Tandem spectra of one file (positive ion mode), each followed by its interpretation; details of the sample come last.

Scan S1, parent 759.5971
741.595 | 13 C42H82N2O6P+ loss of H2O
701.552 | 31 C40H78O7P+ loss of C2H6N2
504.109 | 7
430.084 | 21
429.084 | 12
416.040 | 5
370.348 | 17 C26H44N+
369.372 | 6 C24H49O2+
369.351 | 10
355.069 | 7
341.014 | 5
281.051 | 15
221.084 | 7
185.074 | 13
184.074 | 100 C5H15NO4P+
59.063 | 20
Assignment: Ion C42H84N2O7P+, likely [M+H]+ of C42H83N2O7P; structure open. Confidence 0.70. RT = 524 s

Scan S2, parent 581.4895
564.583 | 100
564.535 | 32
563.501 | 21
563.477 | 96 C37H64NaO2+ loss of H2O
501.373 | 10
431.392 | 47 C29H51O2+
430.373 | 56
369.370 | 35 C24H49O2+
369.347 | 65
135.116 | 5
Assignment: Ion C37H66NaO3+, likely [M+Na]+ of C37H66O3; structure open. Class: Fatty Acyls. Another ion of the same compound would help confirm this. Confidence 0.86. RT = 531 s

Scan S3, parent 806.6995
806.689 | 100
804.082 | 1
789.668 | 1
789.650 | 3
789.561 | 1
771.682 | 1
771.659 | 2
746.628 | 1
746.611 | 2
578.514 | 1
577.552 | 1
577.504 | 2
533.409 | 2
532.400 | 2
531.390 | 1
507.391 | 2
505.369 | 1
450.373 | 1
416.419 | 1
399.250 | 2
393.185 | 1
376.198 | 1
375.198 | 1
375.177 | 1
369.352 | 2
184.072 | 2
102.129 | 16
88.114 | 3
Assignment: Fragments with one fitting formula: 102.129 C6H16N+, 88.114 C5H14N+. RT = 514 s

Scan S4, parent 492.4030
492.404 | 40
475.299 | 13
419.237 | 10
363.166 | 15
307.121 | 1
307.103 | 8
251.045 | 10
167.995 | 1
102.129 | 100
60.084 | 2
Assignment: Fragments with one fitting formula: 102.129 C6H16N+. Formula candidates: C30H54NO4+ 0.19. RT = 531 s

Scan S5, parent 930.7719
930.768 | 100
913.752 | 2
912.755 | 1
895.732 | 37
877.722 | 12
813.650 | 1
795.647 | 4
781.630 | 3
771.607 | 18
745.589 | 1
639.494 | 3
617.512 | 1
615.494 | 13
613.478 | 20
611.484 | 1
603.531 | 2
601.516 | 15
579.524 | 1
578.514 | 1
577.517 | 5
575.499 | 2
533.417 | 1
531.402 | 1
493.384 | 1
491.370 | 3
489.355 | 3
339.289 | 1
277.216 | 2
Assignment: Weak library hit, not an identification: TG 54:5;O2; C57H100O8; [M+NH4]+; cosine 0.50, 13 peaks. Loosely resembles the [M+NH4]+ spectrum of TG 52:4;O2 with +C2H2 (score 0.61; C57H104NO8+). RT = 517 s

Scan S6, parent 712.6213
703.558 | 6
695.582 | 2
677.586 | 26 C46H77O3+ loss of H2O + NH3
663.564 | 14
645.556 | 11
383.365 | 85 C28H47+
369.349 | 100 C27H45+
367.334 | 5 C27H43+
344.247 | 6
335.223 | 2
295.225 | 17 C18H31O3+
287.275 | 2
277.221 | 6
273.265 | 2
259.240 | 3
257.225 | 3
247.242 | 3
243.208 | 3
229.198 | 2
217.194 | 2
215.180 | 2
207.212 | 2
189.161 | 2
179.179 | 2
175.148 | 2
161.134 | 5 C12H17+
147.117 | 5 C11H15+
135.118 | 2
Assignment: Ion formula probably C46H82NO4+. Confidence 0.65. RT = 526 s.
Candidates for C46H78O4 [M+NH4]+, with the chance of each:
  CCCCCCCCC=CCCCCCCCC(=O)OC(=O)OC1CCC2(C)C(=CCC3C2CCC2(C)C(C(C)CCCC(C)C)CCC32)C1 (26%)
  CCCCCC=CC=CC(CCCCCCCC(=O)OC1CCC2(C)C(=CCC3C2CCC2(C)C(C(C)CCC(C)C(C)C)CCC32)C1)OO (in silico) (4%)
  other (70%)

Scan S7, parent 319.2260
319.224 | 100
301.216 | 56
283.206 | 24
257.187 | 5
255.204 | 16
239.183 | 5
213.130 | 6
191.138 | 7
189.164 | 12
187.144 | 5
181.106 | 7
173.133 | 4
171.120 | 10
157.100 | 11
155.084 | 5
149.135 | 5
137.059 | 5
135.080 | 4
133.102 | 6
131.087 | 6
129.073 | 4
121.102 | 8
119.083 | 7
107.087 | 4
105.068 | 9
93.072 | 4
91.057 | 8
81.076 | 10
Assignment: Precursor loses H2O to 301.216, 2 H2O to 283.206. Formula candidates: C20H31O3+ 0.76. Assuming C20H31O3+: fragments: 301.216 C20H29O2+, 283.206 C20H27O+, 189.164 C14H21+, 173.133 C13H17+, 137.059 C8H9O2+, 135.080 C9H11O+, 133.102 C10H13+, 131.087 C10H11+, 121.102 C9H13+, 107.087 C8H11+. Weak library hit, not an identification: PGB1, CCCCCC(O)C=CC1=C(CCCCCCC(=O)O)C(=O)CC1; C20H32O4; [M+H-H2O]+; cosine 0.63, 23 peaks. RT = 515 s

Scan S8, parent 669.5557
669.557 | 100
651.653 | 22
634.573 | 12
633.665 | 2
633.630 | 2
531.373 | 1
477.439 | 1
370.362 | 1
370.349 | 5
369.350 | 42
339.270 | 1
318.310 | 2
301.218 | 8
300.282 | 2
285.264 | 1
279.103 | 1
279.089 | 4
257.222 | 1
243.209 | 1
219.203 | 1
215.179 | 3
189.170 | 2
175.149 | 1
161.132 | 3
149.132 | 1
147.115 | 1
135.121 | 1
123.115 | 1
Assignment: Ion formula C42H78KO3+; adduct and structure open. Another ion of the same compound would help confirm this. RT = 516 s

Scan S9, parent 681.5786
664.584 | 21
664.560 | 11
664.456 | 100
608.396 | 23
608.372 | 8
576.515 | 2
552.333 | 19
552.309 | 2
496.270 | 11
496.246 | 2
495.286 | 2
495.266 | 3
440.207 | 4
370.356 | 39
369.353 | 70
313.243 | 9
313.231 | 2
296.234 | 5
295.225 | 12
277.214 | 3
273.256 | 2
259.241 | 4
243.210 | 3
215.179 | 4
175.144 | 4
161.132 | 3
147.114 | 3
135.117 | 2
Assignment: Ion formula probably C45H77O4+. RT = 516 s

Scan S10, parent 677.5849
677.582 | 100 C46H77O3+ (precursor)
659.663 | 3
659.563 | 2
617.178 | 17
617.154 | 1
579.538 | 2
579.516 | 3 C40H67O2+ loss of C6H10O
491.454 | 4
383.393 | 1
383.368 | 11 C28H47+
383.327 | 2
369.353 | 32 C27H45+
368.176 | 2
367.341 | 1
367.324 | 1
295.239 | 1
264.270 | 3
243.212 | 3 C18H27+
219.216 | 1
161.134 | 3 C12H17+
149.125 | 2
147.120 | 2
81.070 | 1
59.063 | 2
Assignment: Ion formula probably C46H77O3+. A better scan would help confirm this. Confidence 0.73. RT = 524 s.
Candidates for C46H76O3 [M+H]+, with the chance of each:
  CCCCCCc1oc(CCCCCCC(=O)OC2CCC3(C)C(=CCC4C3CCC3(C)C(C(C)CCCC(C)C)CCC43)C2)c(C)c1C (5%)
  CCc1oc(CCCCCCCCCCC(=O)OC2CCC3(C)C(=CCC4C3CCC3(C)C(C(C)CCCC(C)C)CCC43)C2)c(C)c1C (4%)
  CCCCCc1cc(C)c(CCCCCCCCC(=O)OC2CCC3(C)C(=CCC4C3CCC3(C)C(C(C)CCCC(C)C)CCC43)C2)o1 (4%)
  CCCCCc1oc(CCCCCCCC(=O)OC2CCC3(C)C(=CCC4C3CCC3(C)C(C(C)CCCC(C)C)CCC43)C2)c(C)c1C (3%)
  other (84%)

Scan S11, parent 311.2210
294.202 | 15
293.211 | 100 C18H29O3+ loss of H2O
277.170 | 10
276.196 | 4
275.194 | 5
234.188 | 3
221.116 | 2
159.111 | 6
101.059 | 3
Assignment: Ion formula probably C18H31O4+. Confidence 0.67. RT = 531 s

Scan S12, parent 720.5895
720.588 | 25 C47H78NO4+ (precursor)
703.563 | 15 C47H75O4+ loss of NH3
685.542 | 2
579.532 | 1
369.351 | 100 C27H45+
335.222 | 8 C20H31O4+
317.212 | 5 C20H29O3+
287.274 | 1
259.241 | 1
257.228 | 1
243.213 | 2
233.226 | 1
203.179 | 1
189.164 | 1
175.149 | 1
161.132 | 2
147.117 | 2
135.117 | 1
Assignment: Tentatively CCCCCC(O)C=CC1C(=O)C=CC1CC=CCCCC(=O)OC1CCC2(C)C(=CCC3C2CCC2(C)C(C(C)CCCC(C)C)CCC32)C1 (C47H74O4, [M+NH4]+). Confidence 0.62. RT = 532 s.
Candidates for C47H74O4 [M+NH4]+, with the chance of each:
  CCCCCC(O)C=CC1C(=O)C=CC1CC=CCCCC(=O)OC1CCC2(C)C(=CCC3C2CCC2(C)C(C(C)CCCC(C)C)CCC32)C1 (62%)
  other (38%)

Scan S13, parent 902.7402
902.739 | 100 C55H100NO8+ (precursor)
885.714 | 20 C55H97O8+ loss of NH3
867.701 | 9
631.492 | 12 C39H67O6+
629.476 | 72 C39H65O6+
605.476 | 48 C37H65O6+
603.461 | 10 C37H63O6+
577.511 | 1
575.501 | 43 C37H67O4+
367.247 | 1
293.210 | 14 C18H29O3+
275.199 | 1
Assignment: Ion formula probably C55H100NO8+. RT = 524 s

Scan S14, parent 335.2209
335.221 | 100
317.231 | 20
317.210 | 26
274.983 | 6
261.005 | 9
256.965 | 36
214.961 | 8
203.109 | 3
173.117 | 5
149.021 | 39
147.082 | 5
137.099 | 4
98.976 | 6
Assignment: Ion formula C20H31O4+; adduct and structure open. A better scan would help confirm this. RT = 531 s

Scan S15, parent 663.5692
663.567 | 100 C45H75O3+ (precursor)
646.544 | 2
645.635 | 30
645.558 | 17 C45H73O2+ loss of H2O
627.622 | 2
607.389 | 6
563.477 | 2
551.344 | 3
551.322 | 3
549.458 | 4
533.464 | 2
495.264 | 5
491.461 | 3 C36H59+
477.455 | 1
439.202 | 2
381.349 | 2 C28H45+
370.356 | 1
369.351 | 35 C27H45+
367.336 | 3 C27H43+
295.227 | 3 C18H31O3+
277.217 | 5 C18H29O2+
263.257 | 4
262.254 | 5
259.245 | 2
247.249 | 2
243.214 | 2 C18H27+
187.145 | 1
161.133 | 2 C12H17+
Assignment: Ion C45H75O3+, likely [M+H]+ of C45H74O3; structure open. Confidence 0.91. RT = 529 s

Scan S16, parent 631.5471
614.432 | 4
613.591 | 6
369.379 | 3
369.350 | 100 C27H45+
368.164 | 2
367.334 | 7 C27H43+
287.269 | 8
263.200 | 8 C17H27O2+
263.164 | 2
259.251 | 2
257.228 | 4
247.243 | 4
233.232 | 2
217.198 | 1
215.179 | 4
205.218 | 2
205.197 | 1
201.175 | 1
175.149 | 3
165.168 | 3
163.151 | 2
161.132 | 7 C12H17+
147.119 | 3
147.113 | 6
135.114 | 4
123.118 | 2
109.104 | 2
95.088 | 2
Assignment: A weak lead: CE 17:4, C44H70O2, [M+H]+. Confidence 0.90. RT = 532 s

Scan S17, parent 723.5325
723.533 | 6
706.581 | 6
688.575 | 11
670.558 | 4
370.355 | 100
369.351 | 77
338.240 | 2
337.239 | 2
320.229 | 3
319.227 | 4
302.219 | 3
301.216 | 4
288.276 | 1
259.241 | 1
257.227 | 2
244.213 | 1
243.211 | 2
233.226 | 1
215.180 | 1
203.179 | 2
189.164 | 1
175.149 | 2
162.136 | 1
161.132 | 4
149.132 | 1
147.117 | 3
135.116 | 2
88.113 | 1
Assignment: Ion C47H72NaO4+, likely [M+Na]+ of C47H72O4; structure open. Another ion of the same compound would help confirm this. Confidence 0.87. RT = 524 s

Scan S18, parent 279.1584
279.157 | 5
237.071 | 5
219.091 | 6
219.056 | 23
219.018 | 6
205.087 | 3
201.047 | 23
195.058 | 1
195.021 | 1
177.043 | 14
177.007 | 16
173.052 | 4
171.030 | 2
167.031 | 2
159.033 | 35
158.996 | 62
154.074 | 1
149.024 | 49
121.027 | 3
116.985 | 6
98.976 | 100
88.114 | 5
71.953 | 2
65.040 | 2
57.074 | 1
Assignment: Reads as calcium adduct ion (CaC10H27N2O4+). Confidence 0.73. RT = 525 s

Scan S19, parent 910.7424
910.729 | 100
893.710 | 1
893.685 | 1
875.708 | 79 C57H95O6+ loss of H2O + NH3
857.692 | 3
629.471 | 1
621.479 | 1
619.471 | 8
601.508 | 1
599.501 | 3
597.489 | 2
595.473 | 4 C39H63O4+
575.499 | 14
573.484 | 9
549.482 | 1
548.471 | 1
547.471 | 2
313.275 | 2
283.206 | 1
261.220 | 1
230.247 | 1
Assignment: Ion formula probably C57H100NO7+. RT = 525 s

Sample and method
Source: Rattus norvegicus
Time: 52 weeks of diet
Method: reversed phase LC-QTOF
Material: plasma
Genotype: high capacity runner
Feeding state: Fast
Treatment: caloric restriction 40%
Dataset: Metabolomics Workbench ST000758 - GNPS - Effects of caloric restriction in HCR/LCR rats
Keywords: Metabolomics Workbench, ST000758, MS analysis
